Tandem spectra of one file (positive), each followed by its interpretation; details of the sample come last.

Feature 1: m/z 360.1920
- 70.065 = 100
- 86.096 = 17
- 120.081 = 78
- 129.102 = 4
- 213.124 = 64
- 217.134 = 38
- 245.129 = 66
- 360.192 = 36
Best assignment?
[M+H]+ of C19H25N3O4; probably Phe-Pro-Pro, NC(Cc1ccccc1)C(=O)N1CCCC1C(=O)N1CCCC1C(=O)O or a near isomer. Likely class: Polypeptides. Confidence 0.73. It comes off at 5.4 min.
Structure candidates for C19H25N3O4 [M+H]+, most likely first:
- Phe-Pro-Pro, NC(Cc1ccccc1)C(=O)N1CCCC1C(=O)N1CCCC1C(=O)O (0.73)
- none of these (0.27)

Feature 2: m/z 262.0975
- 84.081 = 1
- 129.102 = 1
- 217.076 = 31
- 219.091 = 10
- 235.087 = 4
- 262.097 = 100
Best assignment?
Losses from the precursor: HCN to 235.087, HNCO to 219.091, CH3NO to 217.076. Tentatively 10H-indolo[3,2-b]quinoline-11-carboxamide, NC(=O)c1c2ccccc2nc2c1[nH]c1ccccc12 (C16H11N3O, [M+H]+). Confidence 0.63. It comes off at 5.7 min.
Structure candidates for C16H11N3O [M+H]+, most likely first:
- 10H-indolo[3,2-b]quinoline-11-carboxamide, NC(=O)c1c2ccccc2nc2c1[nH]c1ccccc12 (0.63)
- none of these (0.37)

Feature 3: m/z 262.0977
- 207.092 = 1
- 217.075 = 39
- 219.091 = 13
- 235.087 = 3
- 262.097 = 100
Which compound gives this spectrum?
Losses from the precursor: HNCO to 219.091, CH3NO to 217.075. Tentatively 10H-indolo[3,2-b]quinoline-11-carboxamide, NC(=O)c1c2ccccc2nc2c1[nH]c1ccccc12 (C16H11N3O, [M+H]+). Confidence 0.64. It comes off at 5.7 min.
Structure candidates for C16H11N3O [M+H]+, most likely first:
- 10H-indolo[3,2-b]quinoline-11-carboxamide, NC(=O)c1c2ccccc2nc2c1[nH]c1ccccc12 (0.64)
- none of these (0.36)

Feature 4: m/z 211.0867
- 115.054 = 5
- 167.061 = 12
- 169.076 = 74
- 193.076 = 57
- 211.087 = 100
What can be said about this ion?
Losses from the precursor: H2O to 193.076, C2H2O to 169.076. [M+H]+ of C13H10N2O, probably 1-acetyl beta carboline, CC(=O)c1nccc2c1[nH]c1ccccc12. Confidence 0.74. It comes off at 8.4 min.
Structure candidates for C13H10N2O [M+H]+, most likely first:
- 1-acetyl beta carboline, CC(=O)c1nccc2c1[nH]c1ccccc12 (0.74)
- 1-(3H-benzo[e]benzimidazol-2-yl)ethanone, CC(=O)c1nc2c(ccc3ccccc32)[nH]1 (0.05)
- none of these (0.21)

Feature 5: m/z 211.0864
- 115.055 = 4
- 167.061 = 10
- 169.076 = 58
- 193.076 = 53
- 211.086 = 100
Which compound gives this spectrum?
Losses from the precursor: H2O to 193.076, C2H2O to 169.076. [M+H]+ of C13H10N2O, probably 1-acetyl beta carboline, CC(=O)c1nccc2c1[nH]c1ccccc12. Confidence 0.74. It comes off at 8.4 min.
Structure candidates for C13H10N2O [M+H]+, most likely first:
- 1-acetyl beta carboline, CC(=O)c1nccc2c1[nH]c1ccccc12 (0.74)
- 1-(3H-benzo[e]benzimidazol-2-yl)ethanone, CC(=O)c1nc2c(ccc3ccccc32)[nH]1 (0.05)
- none of these (0.21)

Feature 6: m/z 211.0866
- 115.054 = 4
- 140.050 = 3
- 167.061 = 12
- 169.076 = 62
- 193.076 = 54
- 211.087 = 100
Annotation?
Losses from the precursor: H2O to 193.076, C2H2O to 169.076. [M+H]+ of C13H10N2O, probably 1-acetyl beta carboline, CC(=O)c1nccc2c1[nH]c1ccccc12. Confidence 0.74. It comes off at 8.7 min.
Structure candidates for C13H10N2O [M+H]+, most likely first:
- 1-acetyl beta carboline, CC(=O)c1nccc2c1[nH]c1ccccc12 (0.74)
- 1-(3H-benzo[e]benzimidazol-2-yl)ethanone, CC(=O)c1nc2c(ccc3ccccc32)[nH]1 (0.05)
- none of these (0.21)

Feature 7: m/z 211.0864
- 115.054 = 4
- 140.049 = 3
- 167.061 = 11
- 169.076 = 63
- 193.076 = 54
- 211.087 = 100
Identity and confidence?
Losses from the precursor: H2O to 193.076, C2H2O to 169.076. [M+H]+ of C13H10N2O, probably 1-acetyl beta carboline, CC(=O)c1nccc2c1[nH]c1ccccc12. Confidence 0.74. It comes off at 8.7 min.
Structure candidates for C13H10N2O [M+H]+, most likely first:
- 1-acetyl beta carboline, CC(=O)c1nccc2c1[nH]c1ccccc12 (0.74)
- 1-(3H-benzo[e]benzimidazol-2-yl)ethanone, CC(=O)c1nc2c(ccc3ccccc32)[nH]1 (0.05)
- none of these (0.21)

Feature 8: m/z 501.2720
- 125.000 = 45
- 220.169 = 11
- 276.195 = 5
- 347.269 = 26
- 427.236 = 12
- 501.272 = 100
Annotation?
Tentative formulas, best first: C29H38N2NaO4+ (100% of fragment height). It comes off at 9.7 min.

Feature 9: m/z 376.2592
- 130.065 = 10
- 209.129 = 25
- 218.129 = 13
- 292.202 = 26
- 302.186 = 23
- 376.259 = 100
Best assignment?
Tentatively CC(C)(C)C(=O)Nc1cc(NC(=O)C(C)(C)C)cc(NC(=O)C(C)(C)C)c1 (C21H33N3O3, [M+H]+). Confidence 0.52. It comes off at 9.9 min.
Structure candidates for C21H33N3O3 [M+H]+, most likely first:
- CC(C)(C)C(=O)Nc1cc(NC(=O)C(C)(C)C)cc(NC(=O)C(C)(C)C)c1 (0.52)
- N-tert-butyl-3,5-bis(3-methylbutanoylamino)benzamide, CC(C)CC(=O)Nc1cc(NC(=O)CC(C)C)cc(C(=O)NC(C)(C)C)c1 (0.06)
- CC(C)CC(=O)Nc1cc(NC(=O)C(C)(C)C)cc(NC(=O)C(C)(C)C)c1 (0.04)
- none of these (0.38)

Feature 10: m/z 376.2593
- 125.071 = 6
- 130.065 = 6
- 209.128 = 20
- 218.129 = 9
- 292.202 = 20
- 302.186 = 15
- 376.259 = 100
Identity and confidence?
Tentatively CC(C)(C)C(=O)Nc1cc(NC(=O)C(C)(C)C)cc(NC(=O)C(C)(C)C)c1 (C21H33N3O3, [M+H]+). Likely class: Benzene and substituted derivatives. Confidence 0.66. It comes off at 9.9 min.
Structure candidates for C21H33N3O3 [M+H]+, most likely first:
- CC(C)(C)C(=O)Nc1cc(NC(=O)C(C)(C)C)cc(NC(=O)C(C)(C)C)c1 (0.66)
- none of these (0.34)

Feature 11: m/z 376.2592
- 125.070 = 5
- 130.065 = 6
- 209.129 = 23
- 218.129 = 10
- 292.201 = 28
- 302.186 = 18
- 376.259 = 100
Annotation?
Tentatively CC(C)(C)C(=O)Nc1cc(NC(=O)C(C)(C)C)cc(NC(=O)C(C)(C)C)c1 (C21H33N3O3, [M+H]+). Likely class: Benzene and substituted derivatives. Confidence 0.66. It comes off at 9.9 min.
Structure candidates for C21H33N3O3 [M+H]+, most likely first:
- CC(C)(C)C(=O)Nc1cc(NC(=O)C(C)(C)C)cc(NC(=O)C(C)(C)C)c1 (0.66)
- none of these (0.34)

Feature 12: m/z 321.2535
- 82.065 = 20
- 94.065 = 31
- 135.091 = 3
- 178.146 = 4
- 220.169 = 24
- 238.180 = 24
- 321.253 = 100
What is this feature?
Best ion formula, uncertain: C19H33N2O2+. Confidence 0.82. It comes off at 10.0 min.

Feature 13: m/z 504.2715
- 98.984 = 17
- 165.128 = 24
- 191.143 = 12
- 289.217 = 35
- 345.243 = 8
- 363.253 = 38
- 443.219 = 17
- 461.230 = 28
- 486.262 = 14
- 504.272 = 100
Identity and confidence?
Losses from the precursor: H2O to 486.262, C2H8NO4P to 363.253. Likely formula C24H42NO8P ([M+H]+, ion C24H43NO8P+). Likely class: Glycerophospholipids. Confidence 0.84. It comes off at 10.0 min.

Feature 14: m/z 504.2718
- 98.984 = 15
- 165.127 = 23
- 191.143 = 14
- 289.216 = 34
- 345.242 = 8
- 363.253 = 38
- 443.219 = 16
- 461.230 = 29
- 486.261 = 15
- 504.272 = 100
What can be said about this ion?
Losses from the precursor: H2O to 486.261, C2H8NO4P to 363.253. Likely formula C24H42NO8P ([M+H]+, ion C24H43NO8P+). Likely class: Glycerophospholipids. Confidence 0.84. It comes off at 10.1 min.

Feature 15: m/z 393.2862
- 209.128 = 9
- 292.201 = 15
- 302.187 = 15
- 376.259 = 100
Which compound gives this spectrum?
Losses from the precursor: NH3 to 376.259. Tentatively CC(C)(C)C(=O)Nc1cc(NC(=O)C(C)(C)C)cc(NC(=O)C(C)(C)C)c1 (C21H33N3O3, [M+NH4]+). Likely class: Benzene and substituted derivatives. Confidence 0.65. It comes off at 10.1 min.
Structure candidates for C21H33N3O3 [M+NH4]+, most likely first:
- CC(C)(C)C(=O)Nc1cc(NC(=O)C(C)(C)C)cc(NC(=O)C(C)(C)C)c1 (0.65)
- N-[3,5-bis(2-methylbutanoylamino)phenyl]-2-methylbutanamide, CCC(C)C(=O)Nc1cc(NC(=O)C(C)CC)cc(NC(=O)C(C)CC)c1 (0.05)
- none of these (0.30)

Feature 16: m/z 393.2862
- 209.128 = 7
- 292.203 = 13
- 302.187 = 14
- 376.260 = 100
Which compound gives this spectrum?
Losses from the precursor: NH3 to 376.260. Tentatively CC(C)(C)C(=O)Nc1cc(NC(=O)C(C)(C)C)cc(NC(=O)C(C)(C)C)c1 (C21H33N3O3, [M+NH4]+). Likely class: Benzene and substituted derivatives. Confidence 0.65. It comes off at 10.2 min.
Structure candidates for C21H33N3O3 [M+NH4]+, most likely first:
- CC(C)(C)C(=O)Nc1cc(NC(=O)C(C)(C)C)cc(NC(=O)C(C)(C)C)c1 (0.65)
- N-[3,5-bis(2-methylbutanoylamino)phenyl]-2-methylbutanamide, CCC(C)C(=O)Nc1cc(NC(=O)C(C)CC)cc(NC(=O)C(C)CC)c1 (0.05)
- none of these (0.30)

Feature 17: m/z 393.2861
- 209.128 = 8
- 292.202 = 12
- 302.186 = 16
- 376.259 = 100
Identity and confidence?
Losses from the precursor: NH3 to 376.259. Tentatively CC(C)(C)C(=O)Nc1cc(NC(=O)C(C)(C)C)cc(NC(=O)C(C)(C)C)c1 (C21H33N3O3, [M+NH4]+). Likely class: Benzene and substituted derivatives. Confidence 0.65. It comes off at 10.4 min.
Structure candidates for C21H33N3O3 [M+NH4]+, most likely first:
- CC(C)(C)C(=O)Nc1cc(NC(=O)C(C)(C)C)cc(NC(=O)C(C)(C)C)c1 (0.65)
- N-[3,5-bis(2-methylbutanoylamino)phenyl]-2-methylbutanamide, CCC(C)C(=O)Nc1cc(NC(=O)C(C)CC)cc(NC(=O)C(C)CC)c1 (0.05)
- none of these (0.30)

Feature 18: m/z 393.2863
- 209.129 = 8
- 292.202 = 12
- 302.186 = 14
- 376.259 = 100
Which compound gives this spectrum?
Losses from the precursor: NH3 to 376.259. Tentatively CC(C)(C)C(=O)Nc1cc(NC(=O)C(C)(C)C)cc(NC(=O)C(C)(C)C)c1 (C21H33N3O3, [M+NH4]+). Likely class: Benzene and substituted derivatives. Confidence 0.65. It comes off at 10.4 min.
Structure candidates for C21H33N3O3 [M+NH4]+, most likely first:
- CC(C)(C)C(=O)Nc1cc(NC(=O)C(C)(C)C)cc(NC(=O)C(C)(C)C)c1 (0.65)
- N-[3,5-bis(2-methylbutanoylamino)phenyl]-2-methylbutanamide, CCC(C)C(=O)Nc1cc(NC(=O)C(C)CC)cc(NC(=O)C(C)CC)c1 (0.05)
- none of these (0.30)

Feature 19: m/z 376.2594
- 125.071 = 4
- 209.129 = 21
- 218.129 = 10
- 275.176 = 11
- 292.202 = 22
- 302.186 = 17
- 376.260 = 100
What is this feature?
Tentatively CC(C)(C)C(=O)Nc1cc(NC(=O)C(C)(C)C)cc(NC(=O)C(C)(C)C)c1 (C21H33N3O3, [M+H]+). Likely class: Benzene and substituted derivatives. Confidence 0.68. It comes off at 10.6 min.
Structure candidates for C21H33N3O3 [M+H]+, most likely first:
- CC(C)(C)C(=O)Nc1cc(NC(=O)C(C)(C)C)cc(NC(=O)C(C)(C)C)c1 (0.68)
- none of these (0.32)

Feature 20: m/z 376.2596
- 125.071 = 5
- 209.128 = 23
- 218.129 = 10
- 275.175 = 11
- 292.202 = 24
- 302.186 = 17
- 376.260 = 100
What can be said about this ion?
Tentatively CC(C)(C)C(=O)Nc1cc(NC(=O)C(C)(C)C)cc(NC(=O)C(C)(C)C)c1 (C21H33N3O3, [M+H]+). Likely class: Benzene and substituted derivatives. Confidence 0.68. It comes off at 10.6 min.
Structure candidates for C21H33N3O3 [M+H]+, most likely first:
- CC(C)(C)C(=O)Nc1cc(NC(=O)C(C)(C)C)cc(NC(=O)C(C)(C)C)c1 (0.68)
- none of these (0.32)

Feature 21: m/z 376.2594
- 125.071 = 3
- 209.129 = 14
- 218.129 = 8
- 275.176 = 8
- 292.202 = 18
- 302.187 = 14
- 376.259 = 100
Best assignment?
Tentatively CC(C)(C)C(=O)Nc1cc(NC(=O)C(C)(C)C)cc(NC(=O)C(C)(C)C)c1 (C21H33N3O3, [M+H]+). Likely class: Benzene and substituted derivatives. Confidence 0.68. It comes off at 10.7 min.
Structure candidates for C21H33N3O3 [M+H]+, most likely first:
- CC(C)(C)C(=O)Nc1cc(NC(=O)C(C)(C)C)cc(NC(=O)C(C)(C)C)c1 (0.68)
- none of these (0.32)

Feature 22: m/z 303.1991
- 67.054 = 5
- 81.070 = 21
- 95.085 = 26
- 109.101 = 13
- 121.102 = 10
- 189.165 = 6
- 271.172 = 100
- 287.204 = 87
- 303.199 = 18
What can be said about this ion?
Losses from the precursor: CH4O to 271.172. Small ions: 109.101 C8H13+, 95.085 C7H11+, 81.070 C6H9+, 67.054 C5H7+. Tentative formulas, best first: C16H31O3S+ (94% of fragment height). It comes off at 11.1 min.

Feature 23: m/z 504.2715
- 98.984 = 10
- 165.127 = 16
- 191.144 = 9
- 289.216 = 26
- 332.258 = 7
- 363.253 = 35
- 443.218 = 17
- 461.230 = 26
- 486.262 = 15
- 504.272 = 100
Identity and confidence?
Losses from the precursor: H2O to 486.262, C2H8NO4P to 363.253. Likely formula C24H42NO8P ([M+H]+, ion C24H43NO8P+). Likely class: Glycerophospholipids. Confidence 0.84. It comes off at 11.1 min.

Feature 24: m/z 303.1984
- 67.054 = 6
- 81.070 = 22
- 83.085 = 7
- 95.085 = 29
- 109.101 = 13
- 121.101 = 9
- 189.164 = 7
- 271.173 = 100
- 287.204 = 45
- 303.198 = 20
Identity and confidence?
Losses from the precursor: CH4O to 271.173. Small ions: 109.101 C8H13+, 95.085 C7H11+, 83.085 C6H11+, 81.070 C6H9+, 67.054 C5H7+. Tentative formulas, best first: C16H31O3S+ (96% of fragment height). It comes off at 11.1 min.

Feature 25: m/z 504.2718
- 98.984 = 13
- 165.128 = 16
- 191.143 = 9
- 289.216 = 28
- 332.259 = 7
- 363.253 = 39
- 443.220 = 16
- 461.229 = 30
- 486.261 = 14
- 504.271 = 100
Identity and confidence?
Losses from the precursor: H2O to 486.261, C2H8NO4P to 363.253. Likely formula C24H42NO8P ([M+H]+, ion C24H43NO8P+). Likely class: Glycerophospholipids. Confidence 0.85. It comes off at 11.2 min.

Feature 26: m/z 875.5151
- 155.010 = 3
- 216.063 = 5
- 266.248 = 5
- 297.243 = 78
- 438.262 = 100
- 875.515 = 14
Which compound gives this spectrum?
Best ion formula, uncertain: C40H81N2O14P2+. Likely class: Glycerophospholipids. Confidence 0.85. It comes off at 11.3 min.

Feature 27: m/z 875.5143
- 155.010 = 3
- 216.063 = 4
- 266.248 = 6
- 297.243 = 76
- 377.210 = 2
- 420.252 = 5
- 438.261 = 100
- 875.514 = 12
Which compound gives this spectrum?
Best ion formula, uncertain: C40H81N2O14P2+. Likely class: Glycerophospholipids. Confidence 0.85. It comes off at 11.3 min.

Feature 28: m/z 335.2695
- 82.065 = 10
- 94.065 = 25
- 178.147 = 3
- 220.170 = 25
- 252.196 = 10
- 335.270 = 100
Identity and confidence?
Best ion formula, uncertain: C20H35N2O2+. Confidence 0.79. It comes off at 11.5 min.

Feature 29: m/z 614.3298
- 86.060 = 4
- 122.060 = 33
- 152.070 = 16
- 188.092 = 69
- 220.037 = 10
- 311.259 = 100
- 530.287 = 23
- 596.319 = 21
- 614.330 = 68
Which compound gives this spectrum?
Losses from the precursor: H2O to 596.319. Likely formula C27H52NO12P ([M+H]+, ion C27H53NO12P+). Likely class: Glycerophospholipids. Confidence 0.88. It comes off at 11.6 min.
Structure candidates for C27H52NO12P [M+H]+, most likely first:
- CCCCCCC=CCCCCCCCC(=O)OCC(O)COP(=O)(O)OCCNCC1(O)OCC(O)C(O)C1O (in silico) (0.13)
- CCCCCCC=CCCCCCCCC(=O)OC(CO)COP(=O)(O)OCCNCC1(O)OCC(O)C(O)C1O (in silico) (0.06)
- none of these (0.81)

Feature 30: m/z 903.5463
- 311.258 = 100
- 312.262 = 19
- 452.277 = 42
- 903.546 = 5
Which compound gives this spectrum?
Best ion formula, uncertain: C42H85N2O14P2+. Likely class: Glycerophospholipids. Confidence 0.82. It comes off at 11.6 min.

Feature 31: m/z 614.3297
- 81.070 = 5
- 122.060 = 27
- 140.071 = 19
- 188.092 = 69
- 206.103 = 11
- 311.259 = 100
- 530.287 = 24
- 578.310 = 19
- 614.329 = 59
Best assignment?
Losses from the precursor: 2 H2O to 578.310. Likely formula C27H52NO12P ([M+H]+, ion C27H53NO12P+). Likely class: Glycerophospholipids. Confidence 0.89. It comes off at 11.6 min.
Structure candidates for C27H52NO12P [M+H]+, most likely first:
- CCCCCCC=CCCCCCCCC(=O)OCC(O)COP(=O)(O)OCCNCC1(O)OCC(O)C(O)C1O (in silico) (0.13)
- CCCCCCC=CCCCCCCCC(=O)OC(CO)COP(=O)(O)OCCNCC1(O)OCC(O)C(O)C1O (in silico) (0.06)
- none of these (0.81)

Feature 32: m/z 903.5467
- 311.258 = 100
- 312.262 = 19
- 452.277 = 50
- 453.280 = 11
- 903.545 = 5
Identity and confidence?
Best ion formula, uncertain: C42H85N2O14P2+. Likely class: Glycerophospholipids. Confidence 0.82. It comes off at 11.6 min.

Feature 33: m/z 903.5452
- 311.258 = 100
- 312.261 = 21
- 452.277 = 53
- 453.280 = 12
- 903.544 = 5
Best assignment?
Best ion formula, uncertain: C42H85N2O14P2+. Likely class: Glycerophospholipids. Confidence 0.82. It comes off at 11.6 min.

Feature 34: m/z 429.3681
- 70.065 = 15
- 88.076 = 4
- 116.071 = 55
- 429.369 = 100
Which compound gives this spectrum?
Likely formula C24H48N2O4 ([M+H]+, ion C24H49N2O4+). Confidence 0.72. It comes off at 11.7 min.
Structure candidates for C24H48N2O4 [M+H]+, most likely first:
- CCCCCCCCCCCCCCCCC(O)CC(=O)NC(CCCN)C(=O)O (in silico) (0.13)
- CCCCCCCCCCCCCCCCOC(=O)CN(C)CCN(C)CC(=O)O (0.03)
- none of these (0.84)

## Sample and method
Organism or sample type: Vibrio
Mass spectrometer: impact II
Sample: extract: Lyophilized; medium: agar; strain: Of7-H2
Study: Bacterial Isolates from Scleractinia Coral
